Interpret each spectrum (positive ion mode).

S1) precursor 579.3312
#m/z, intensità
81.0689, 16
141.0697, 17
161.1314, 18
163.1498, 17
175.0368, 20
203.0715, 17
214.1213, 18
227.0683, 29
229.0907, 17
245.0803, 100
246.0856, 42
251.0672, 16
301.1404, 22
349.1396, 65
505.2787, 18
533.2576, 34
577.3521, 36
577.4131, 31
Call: Small ions: 161.1314 C12H17+, 141.0697 C11H9+. RT 627 s.

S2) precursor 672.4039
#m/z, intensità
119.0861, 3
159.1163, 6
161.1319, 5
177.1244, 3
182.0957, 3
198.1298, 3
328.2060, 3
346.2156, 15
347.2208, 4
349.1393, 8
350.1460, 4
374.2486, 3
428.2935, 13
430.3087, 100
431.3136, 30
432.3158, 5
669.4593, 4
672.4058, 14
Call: Small ions: 161.1319 C12H17+, 159.1163 C12H15+. RT 645 s.

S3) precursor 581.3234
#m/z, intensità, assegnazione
105.0703, 1, C8H9+
121.0266, 1, 
195.0999, 1, 
243.1025, 1, 
253.1005, 1, C20H13+
260.0974, 1, 
265.0828, 17, C15H14NaO3+
266.0866, 3, 
339.2290, 1, C21H32NaO2+
350.1531, 1, 
419.2239, 1, 
578.2775, 1, 
578.3632, 1, 
579.3218, 1, 
581.3223, 100, C36H46NaO5+ (precursor)
Call: Tentative composition C36H46NaO5+. RT 669 s.

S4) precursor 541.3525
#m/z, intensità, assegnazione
95.0821, 2, 
121.0276, 100, C7H5O2+
122.0310, 11, 
189.0898, 11, C12H13O2+
281.0796, 9, C17H13O4+
282.0798, 3, 
317.2477, 2, 
497.2665, 15, 
498.2737, 8, 
499.2743, 3, 
539.1604, 2, 
539.2230, 3, 
539.3172, 4, 
Call: Tentative composition C33H49O6+. A better scan would help confirm this. RT 674 s.
Possible structures for C33H48O6 [M+H]+ (probability): Leptomycin, CCC(C=CC1OC(=O)C=CC1C)=CC(C)CC=CC(C)=CC(C)C(=O)C(C)C(O)C(C)CC(C)=CC(=O)O: 0.20; none of these: 0.80

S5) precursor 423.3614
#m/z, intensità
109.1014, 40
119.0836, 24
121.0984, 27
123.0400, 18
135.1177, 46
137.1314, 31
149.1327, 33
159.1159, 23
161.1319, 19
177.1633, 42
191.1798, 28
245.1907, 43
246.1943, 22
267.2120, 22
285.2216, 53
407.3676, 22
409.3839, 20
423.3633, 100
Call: Tentative composition C30H47O+. RT 629 s.

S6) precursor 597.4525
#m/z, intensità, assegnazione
81.0677, 7, 
105.0668, 4, 
120.8774, 4, 
121.0244, 6, 
159.1198, 5, 
161.1363, 9, 
166.0470, 11, 
239.0710, 4, 
241.0847, 4, C15H13O3+
272.1167, 4, 
319.0934, 10, 
355.1252, 4, 
375.2507, 100, C23H35O4+
376.2599, 34, C23H36O4+•
381.2000, 4, 
393.2759, 5, 
440.2400, 15, 
595.3201, 6, 
Call: Tentative composition C38H61O5+. RT 703 s.

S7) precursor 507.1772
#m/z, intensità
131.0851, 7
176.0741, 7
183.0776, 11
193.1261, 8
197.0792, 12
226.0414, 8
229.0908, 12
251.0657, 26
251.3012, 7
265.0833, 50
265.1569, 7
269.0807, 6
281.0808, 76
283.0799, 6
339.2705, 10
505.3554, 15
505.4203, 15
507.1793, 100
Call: Small ions: 131.0851 C10H11+. RT 647 s.

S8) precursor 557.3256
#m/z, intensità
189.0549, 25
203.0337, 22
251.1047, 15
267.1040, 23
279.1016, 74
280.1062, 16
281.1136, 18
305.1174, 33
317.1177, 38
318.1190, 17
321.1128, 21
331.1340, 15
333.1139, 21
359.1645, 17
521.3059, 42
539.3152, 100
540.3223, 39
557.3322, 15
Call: Formula candidates: C31H50NaO5S+ 0.10. Precursor loses H2O to 539.3152. RT 643 s.

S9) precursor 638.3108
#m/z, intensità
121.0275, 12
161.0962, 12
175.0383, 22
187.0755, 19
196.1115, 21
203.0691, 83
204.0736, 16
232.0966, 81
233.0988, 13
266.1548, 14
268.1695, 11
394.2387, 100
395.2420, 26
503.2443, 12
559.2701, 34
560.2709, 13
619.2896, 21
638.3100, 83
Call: Formula candidates: C31H48N3O9S+ 0.24. RT 649 s.

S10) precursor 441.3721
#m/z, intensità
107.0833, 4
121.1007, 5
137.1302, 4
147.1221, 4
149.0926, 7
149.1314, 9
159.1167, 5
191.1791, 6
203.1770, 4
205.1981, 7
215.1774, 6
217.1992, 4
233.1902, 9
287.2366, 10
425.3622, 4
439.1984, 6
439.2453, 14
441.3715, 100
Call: Tentative composition C30H49O2+. RT 642 s.

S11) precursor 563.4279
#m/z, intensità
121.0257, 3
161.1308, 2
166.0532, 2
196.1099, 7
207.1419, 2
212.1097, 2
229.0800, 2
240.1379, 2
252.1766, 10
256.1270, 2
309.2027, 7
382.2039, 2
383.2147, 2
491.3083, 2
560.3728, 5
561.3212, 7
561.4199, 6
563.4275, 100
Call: Tentative composition C32H60NaO6+. RT 647 s.

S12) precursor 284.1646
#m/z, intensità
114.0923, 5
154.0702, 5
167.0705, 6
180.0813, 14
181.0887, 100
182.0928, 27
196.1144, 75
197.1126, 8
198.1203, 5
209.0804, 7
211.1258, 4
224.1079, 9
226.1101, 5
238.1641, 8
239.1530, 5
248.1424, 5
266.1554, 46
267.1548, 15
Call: The ion is C18H22NO2+. A better scan would help confirm this. RT 637 s.

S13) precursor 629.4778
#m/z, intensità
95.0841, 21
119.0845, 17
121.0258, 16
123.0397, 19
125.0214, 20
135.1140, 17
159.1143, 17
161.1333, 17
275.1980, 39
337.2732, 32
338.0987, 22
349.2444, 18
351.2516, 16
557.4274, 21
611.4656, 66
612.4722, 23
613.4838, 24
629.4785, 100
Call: Tentative composition C39H65O6+. A better scan would help confirm this. RT 683 s.

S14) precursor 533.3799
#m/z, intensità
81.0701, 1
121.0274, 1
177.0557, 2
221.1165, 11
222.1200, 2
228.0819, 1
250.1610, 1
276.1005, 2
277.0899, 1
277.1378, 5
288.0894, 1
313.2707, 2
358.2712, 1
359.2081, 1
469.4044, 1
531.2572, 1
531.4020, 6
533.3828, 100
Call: Small ions: 81.0701 C6H9+. RT 683 s.

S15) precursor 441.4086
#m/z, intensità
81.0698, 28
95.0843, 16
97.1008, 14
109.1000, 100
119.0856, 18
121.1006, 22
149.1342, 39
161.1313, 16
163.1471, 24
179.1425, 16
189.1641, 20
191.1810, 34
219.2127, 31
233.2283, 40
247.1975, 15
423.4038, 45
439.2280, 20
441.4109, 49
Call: The ion is C31H53O+. A better scan would help confirm this. RT 651 s.

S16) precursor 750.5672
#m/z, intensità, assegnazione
123.1171, 4, C9H15+
135.1135, 6, 
147.1129, 6, 
148.9959, 7, 
159.1138, 5, 
175.1509, 5, 
225.1649, 4, 
252.1870, 5, C19H24+•
295.2422, 8, C22H31+
325.1204, 5, C23H17O2+
450.3354, 6, C30H44NO2+
588.4211, 17, 
589.4300, 11, C35H59NO6+•
732.5562, 29, C47H74NO5+ loss of H2O
733.5601, 11, 
747.5101, 8, 
748.4711, 4, 
750.5667, 100, C47H76NO6+ (precursor)
Call: Tentative composition C47H76NO6+. RT 685 s.

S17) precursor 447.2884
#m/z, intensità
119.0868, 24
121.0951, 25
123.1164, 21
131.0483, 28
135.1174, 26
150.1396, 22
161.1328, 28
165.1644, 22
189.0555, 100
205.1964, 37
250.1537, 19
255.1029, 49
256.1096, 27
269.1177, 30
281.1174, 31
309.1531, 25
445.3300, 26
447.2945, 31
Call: Small ions: 161.1328 C12H17+, 123.1164 C9H15+. RT 644 s.

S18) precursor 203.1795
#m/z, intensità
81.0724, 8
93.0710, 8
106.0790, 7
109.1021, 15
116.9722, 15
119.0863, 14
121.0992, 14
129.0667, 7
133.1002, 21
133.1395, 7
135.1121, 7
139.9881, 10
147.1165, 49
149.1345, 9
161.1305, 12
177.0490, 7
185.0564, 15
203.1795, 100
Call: The ion is C15H23+. RT 627 s.

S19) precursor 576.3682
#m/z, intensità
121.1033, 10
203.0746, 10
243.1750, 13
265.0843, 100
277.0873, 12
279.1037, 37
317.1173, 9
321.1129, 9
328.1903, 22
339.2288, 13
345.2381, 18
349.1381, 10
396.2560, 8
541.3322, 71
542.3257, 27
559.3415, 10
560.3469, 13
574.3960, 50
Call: Precursor loses H2O + NH3 to 541.3322. RT 672 s.

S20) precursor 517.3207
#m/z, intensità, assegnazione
168.0804, 10, C12H10N+
181.0894, 12, 
182.0951, 6, C13H12N+
196.1120, 6, C14H14N+
220.1122, 11, C16H14N+
234.1291, 17, 
235.1326, 18, 
236.1435, 26, C17H18N+
238.1575, 8, C17H20N+
248.1419, 5, C18H18N+
250.1590, 100, C18H20N+
251.1617, 25, 
252.1751, 9, C18H22N+
259.0958, 7, 
266.1552, 22, 
447.2761, 9, 
515.3057, 12, 
517.3209, 59, C36H41N2O+ (precursor)
Call: Ion C36H41N2O+, likely [M+H]+ of C36H40N2O; structure open. A better scan would help confirm this. RT 628 s.

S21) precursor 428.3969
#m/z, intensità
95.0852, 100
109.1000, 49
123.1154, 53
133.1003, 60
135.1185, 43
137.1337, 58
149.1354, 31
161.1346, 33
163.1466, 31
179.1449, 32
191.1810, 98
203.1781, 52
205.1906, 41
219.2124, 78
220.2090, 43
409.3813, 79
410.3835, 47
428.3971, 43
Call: Tentative composition C30H51O+. The selected precursor is its M+1 isotope peak. RT 631 s.

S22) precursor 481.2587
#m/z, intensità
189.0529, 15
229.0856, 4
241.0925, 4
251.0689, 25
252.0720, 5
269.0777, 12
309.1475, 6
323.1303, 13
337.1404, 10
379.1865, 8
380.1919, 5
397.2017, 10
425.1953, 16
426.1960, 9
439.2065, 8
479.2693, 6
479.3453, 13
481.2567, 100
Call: Precursor loses C4H8 to 425.1953. RT 635 s.

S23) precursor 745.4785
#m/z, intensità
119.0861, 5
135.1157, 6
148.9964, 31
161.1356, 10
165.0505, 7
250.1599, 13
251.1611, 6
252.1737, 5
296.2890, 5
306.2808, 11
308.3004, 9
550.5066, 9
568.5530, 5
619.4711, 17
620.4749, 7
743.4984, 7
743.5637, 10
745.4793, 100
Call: Tentative composition C41H71NaO8P+. Another ion of the same compound would help confirm this. RT 703 s.

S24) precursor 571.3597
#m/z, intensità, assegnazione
93.0694, 15, C7H9+
121.0266, 11, C5H6NaO2+
125.0554, 20, 
161.1298, 12, 
166.0482, 20, 
217.1198, 100, C12H18NaO2+
243.1715, 22, C15H24NaO+
272.0582, 11, 
289.1772, 43, C16H26NaO3+
327.1371, 11, 
331.1880, 17, 
345.2408, 70, 
360.2305, 18, C22H32O4+•
361.2380, 36, C22H33O4+
396.2552, 18, 
569.3116, 15, 
569.3803, 12, 
571.3535, 15, C32H52NaO7+ (precursor)
Call: Tentative composition C32H52NaO7+. RT 634 s.

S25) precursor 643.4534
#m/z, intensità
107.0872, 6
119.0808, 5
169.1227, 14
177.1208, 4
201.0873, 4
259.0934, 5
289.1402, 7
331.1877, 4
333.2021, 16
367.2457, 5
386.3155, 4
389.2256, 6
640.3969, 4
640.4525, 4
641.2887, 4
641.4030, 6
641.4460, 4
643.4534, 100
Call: Tentative composition C37H64NaO7+. Another ion of the same compound would help confirm this. RT 682 s.

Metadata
Sample origin: Citrus sinensis
MS platform: maXis 4G
Preparation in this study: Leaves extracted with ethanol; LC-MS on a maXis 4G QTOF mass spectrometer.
Extract: ethanol
Method: maXis 4G LC-MS
Material: leaf
Title: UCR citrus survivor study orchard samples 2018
